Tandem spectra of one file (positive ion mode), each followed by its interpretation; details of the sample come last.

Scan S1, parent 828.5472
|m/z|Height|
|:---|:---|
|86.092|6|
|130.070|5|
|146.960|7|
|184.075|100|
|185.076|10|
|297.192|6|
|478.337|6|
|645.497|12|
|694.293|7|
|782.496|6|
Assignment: Ion C48H79NO8P+, likely [M+H]+ of C48H78NO8P; structure open. Class: Glycerophospholipids. (p = 0.87). It comes off at 7.2 min.

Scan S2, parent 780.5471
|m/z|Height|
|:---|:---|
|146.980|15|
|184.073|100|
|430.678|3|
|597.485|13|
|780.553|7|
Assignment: Tentative composition C42H80NNaO8P+. Class: Glycerophospholipids. (p = 0.62). It comes off at 12.1 min.

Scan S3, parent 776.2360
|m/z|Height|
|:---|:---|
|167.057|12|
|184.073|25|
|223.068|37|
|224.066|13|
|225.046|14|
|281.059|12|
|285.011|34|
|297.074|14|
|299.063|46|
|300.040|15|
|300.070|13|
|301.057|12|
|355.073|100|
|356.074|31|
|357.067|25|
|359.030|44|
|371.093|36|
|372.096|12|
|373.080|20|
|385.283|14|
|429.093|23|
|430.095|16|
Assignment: Likely siloxane background ion. (p = 0.95). It comes off at 10.2 min.

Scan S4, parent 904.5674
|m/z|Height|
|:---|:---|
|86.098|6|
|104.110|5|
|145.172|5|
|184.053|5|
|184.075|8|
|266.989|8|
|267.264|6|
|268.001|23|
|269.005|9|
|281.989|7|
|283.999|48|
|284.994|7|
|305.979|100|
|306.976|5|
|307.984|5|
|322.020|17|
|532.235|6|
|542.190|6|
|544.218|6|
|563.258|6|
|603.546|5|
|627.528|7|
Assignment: Tentative composition C50H83NO11P+. (p = 0.56). It comes off at 9.8 min.

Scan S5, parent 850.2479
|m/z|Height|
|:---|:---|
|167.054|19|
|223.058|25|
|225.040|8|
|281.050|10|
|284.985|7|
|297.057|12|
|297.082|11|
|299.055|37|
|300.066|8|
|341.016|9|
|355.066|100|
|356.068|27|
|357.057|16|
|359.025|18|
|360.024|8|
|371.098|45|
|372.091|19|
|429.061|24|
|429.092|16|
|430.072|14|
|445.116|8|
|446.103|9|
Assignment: Likely siloxane background ion. This scan alone may not settle the call. (p = 0.93). It comes off at 10.8 min.

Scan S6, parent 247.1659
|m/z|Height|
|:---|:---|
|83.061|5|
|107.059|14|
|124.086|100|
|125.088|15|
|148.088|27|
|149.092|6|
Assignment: Tentative composition C12H19N6+. (p = 0.74). It comes off at 13.3 min.

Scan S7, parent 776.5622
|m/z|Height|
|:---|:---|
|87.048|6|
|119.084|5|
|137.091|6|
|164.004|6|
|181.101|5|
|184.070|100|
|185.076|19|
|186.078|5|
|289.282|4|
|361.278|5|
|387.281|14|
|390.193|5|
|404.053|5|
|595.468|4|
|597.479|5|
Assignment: Tentative composition C45H79NO7P+. It comes off at 9.0 min.

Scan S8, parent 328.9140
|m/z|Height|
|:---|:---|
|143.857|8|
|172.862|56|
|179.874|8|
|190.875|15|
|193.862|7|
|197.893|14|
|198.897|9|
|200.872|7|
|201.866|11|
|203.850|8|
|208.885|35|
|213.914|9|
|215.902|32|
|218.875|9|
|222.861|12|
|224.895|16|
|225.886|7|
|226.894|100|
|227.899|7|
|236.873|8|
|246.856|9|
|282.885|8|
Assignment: Likely inorganic or metal-containing ion. (p = 0.80). It comes off at 13.8 min.

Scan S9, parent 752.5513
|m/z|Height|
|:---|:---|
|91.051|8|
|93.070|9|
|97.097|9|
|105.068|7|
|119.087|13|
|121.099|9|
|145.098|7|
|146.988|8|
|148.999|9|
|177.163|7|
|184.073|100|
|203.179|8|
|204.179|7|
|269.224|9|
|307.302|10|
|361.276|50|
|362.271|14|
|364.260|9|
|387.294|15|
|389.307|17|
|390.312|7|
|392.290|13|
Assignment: Ion C43H79NO7P+, likely [M+H]+ of C43H78NO7P; structure open. Class: Glycerophospholipids. This scan alone may not settle the call. (p = 0.90). It comes off at 10.2 min.

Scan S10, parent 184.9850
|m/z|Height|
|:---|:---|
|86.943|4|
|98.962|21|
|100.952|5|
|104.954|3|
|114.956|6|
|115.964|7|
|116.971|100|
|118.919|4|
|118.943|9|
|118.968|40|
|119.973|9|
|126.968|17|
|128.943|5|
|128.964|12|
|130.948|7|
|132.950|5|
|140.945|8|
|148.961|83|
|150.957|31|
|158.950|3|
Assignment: Likely inorganic or metal-containing ion. (p = 0.80). It comes off at 13.3 min.

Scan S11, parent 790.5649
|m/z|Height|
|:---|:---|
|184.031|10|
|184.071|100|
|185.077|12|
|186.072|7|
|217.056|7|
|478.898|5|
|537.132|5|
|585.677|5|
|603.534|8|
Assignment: Tentative composition C42H81NO10P+. This scan alone may not settle the call. It comes off at 6.9 min.

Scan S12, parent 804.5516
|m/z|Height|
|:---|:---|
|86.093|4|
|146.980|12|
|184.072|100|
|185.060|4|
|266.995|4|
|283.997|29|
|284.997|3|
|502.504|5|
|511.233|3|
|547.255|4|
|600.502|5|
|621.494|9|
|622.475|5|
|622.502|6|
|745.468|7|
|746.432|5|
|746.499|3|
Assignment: Ion C46H79NO8P+, likely [M+H]+ of C46H78NO8P; structure open. Class: Glycerophospholipids. (p = 0.76). It comes off at 9.4 min.

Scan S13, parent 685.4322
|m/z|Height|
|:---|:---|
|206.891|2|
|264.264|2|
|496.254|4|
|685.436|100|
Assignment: Tentative composition C42H63NaO4P+. Another ion of the same compound would help confirm this. It comes off at 11.8 min.

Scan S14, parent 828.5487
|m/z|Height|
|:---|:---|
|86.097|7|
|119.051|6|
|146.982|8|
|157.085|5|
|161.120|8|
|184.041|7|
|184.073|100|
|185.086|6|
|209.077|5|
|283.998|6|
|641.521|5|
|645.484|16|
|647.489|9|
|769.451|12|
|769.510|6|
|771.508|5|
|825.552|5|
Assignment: Ion C48H79NO8P+, likely [M+H]+ of C48H78NO8P; structure open. Class: Glycerophospholipids. (p = 0.80). It comes off at 8.3 min.

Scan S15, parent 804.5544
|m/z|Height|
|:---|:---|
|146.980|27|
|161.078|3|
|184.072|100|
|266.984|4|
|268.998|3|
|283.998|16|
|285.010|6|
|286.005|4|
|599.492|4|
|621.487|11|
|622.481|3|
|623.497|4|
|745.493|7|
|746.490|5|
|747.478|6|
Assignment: Ion C46H79NO8P+, likely [M+H]+ of C46H78NO8P; structure open. Class: Glycerophospholipids. (p = 0.77). It comes off at 9.9 min.

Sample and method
Instrument: maXis
Run details: run type: blank; method: C18 reverse phase, ESI positive, maXis Impact HD
Dataset: Antibiotic Mice All Tissue
